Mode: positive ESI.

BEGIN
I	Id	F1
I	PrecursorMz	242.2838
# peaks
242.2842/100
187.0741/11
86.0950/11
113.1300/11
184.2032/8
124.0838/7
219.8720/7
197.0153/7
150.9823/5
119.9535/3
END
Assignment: Ion formula probably C16H36N+. Eluted at 514 s.

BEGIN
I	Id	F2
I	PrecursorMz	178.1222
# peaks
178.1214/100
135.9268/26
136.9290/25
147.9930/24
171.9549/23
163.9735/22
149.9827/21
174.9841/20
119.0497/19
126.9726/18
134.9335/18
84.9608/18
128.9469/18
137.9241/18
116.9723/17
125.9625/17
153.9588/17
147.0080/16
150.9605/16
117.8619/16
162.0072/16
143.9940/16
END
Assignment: Ion formula probably C11H16NO+. A better scan would help confirm this. Some main peaks are unassigned, so the spectrum may be mixed. Eluted at 598 s.

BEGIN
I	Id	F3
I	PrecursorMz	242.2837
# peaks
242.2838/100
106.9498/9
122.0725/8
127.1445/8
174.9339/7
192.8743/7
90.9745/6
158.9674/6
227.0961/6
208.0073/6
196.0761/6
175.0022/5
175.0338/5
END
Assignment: Ion formula probably C16H36N+. Eluted at 583 s.

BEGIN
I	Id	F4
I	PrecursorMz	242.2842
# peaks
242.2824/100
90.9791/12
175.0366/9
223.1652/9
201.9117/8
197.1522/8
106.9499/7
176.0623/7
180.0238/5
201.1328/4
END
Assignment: Ion formula probably C16H36N+. Eluted at 545 s.

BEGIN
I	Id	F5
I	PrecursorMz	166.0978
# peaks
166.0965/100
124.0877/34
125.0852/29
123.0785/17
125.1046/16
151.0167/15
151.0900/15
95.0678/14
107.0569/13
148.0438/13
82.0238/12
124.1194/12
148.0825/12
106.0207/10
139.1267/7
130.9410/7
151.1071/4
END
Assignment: Ion formula probably C8H12N3O+. A better scan would help confirm this. Eluted at 486 s.

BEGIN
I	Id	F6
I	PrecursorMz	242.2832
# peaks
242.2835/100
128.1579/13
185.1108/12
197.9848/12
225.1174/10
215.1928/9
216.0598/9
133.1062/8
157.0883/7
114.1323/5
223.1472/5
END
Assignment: Ion formula probably C16H36N+. A better scan would help confirm this. Eluted at 477 s.

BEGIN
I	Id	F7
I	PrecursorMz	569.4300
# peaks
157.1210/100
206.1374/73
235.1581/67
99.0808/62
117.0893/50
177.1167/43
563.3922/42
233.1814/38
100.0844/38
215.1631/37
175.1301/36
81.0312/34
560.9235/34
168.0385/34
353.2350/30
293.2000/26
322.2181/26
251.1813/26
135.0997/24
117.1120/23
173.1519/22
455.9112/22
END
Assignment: Low-mass fragments fit 117.1120 C4H13N4+. No confident formula. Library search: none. Eluted at 500 s.

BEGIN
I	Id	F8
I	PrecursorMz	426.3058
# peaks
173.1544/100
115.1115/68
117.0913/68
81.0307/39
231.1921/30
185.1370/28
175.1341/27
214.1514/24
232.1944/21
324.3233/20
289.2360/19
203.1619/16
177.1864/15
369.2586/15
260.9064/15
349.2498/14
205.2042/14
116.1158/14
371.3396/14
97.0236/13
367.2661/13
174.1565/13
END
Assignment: Ion formula probably C20H44NO8+. A better scan would help confirm this. Some main peaks are unassigned, so the spectrum may be mixed. Eluted at 469 s.

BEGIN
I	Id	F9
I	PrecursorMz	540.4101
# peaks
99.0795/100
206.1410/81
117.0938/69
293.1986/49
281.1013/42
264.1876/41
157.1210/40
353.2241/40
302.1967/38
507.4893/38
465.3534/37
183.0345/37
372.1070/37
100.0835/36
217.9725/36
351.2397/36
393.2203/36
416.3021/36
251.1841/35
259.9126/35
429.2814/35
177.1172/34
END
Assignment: Ion formula probably C27H58NO9+. Another ion of the same compound would help confirm this. Some main peaks are unassigned, so the spectrum may be mixed. Eluted at 490 s.

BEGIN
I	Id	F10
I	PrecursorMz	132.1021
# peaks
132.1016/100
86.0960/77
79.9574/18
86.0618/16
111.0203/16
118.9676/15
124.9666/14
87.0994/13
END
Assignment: Composition C6H14NO2+; not identified further. A better scan would help confirm this. Eluted at 542 s.

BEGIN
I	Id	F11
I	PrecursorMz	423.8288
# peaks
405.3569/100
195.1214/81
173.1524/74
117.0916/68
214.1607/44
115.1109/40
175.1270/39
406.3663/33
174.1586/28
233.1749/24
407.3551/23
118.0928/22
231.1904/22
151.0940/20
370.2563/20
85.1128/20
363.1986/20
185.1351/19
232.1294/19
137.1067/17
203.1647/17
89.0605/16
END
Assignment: Low-mass fragments fit 89.0605 C4H9O2+. Commonly read as 89.0605 (polyethylene glycol unit), though other structures fit. No confident formula. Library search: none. Eluted at 472 s.

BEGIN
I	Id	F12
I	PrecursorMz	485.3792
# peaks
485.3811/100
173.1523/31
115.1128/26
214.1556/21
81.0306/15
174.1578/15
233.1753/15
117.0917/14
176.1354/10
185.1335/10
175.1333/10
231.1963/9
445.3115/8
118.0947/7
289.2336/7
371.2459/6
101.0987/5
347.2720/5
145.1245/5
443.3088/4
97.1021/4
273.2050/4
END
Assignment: Ion C26H54NaO6+, likely [M+Na]+ of C26H54O6; structure open. Another ion of the same compound would help confirm this. (p = 0.77). Eluted at 492 s.
Peaks:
- 81.0306 = C3H6NaO+
- 97.1021 = C7H13+
- 115.1128 = C7H15O+
- 117.0917 = C6H13O2+
- 173.1523 = C10H21O2+
- 175.1333 = C9H19O3+
- 185.1335 = C14H17+
- 231.1963 = C13H27O3+
- 233.1753 = C12H25O4+
- 273.2050 = C15H29O4+
- 485.3811 = C26H54NaO6+ precursor

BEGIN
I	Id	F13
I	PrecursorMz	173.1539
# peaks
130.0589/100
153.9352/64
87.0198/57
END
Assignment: Ion formula probably C10H21O2+. Eluted at 523 s.

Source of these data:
Organism or sample type: Homo sapiens
Mass spectrometer: maXis
Treatment: common beauty products applied
Time: week 4
Clinical group: healthy
Method: C18 positive ESI, maXis Q-TOF
Material: skin swab, Armpit
Study: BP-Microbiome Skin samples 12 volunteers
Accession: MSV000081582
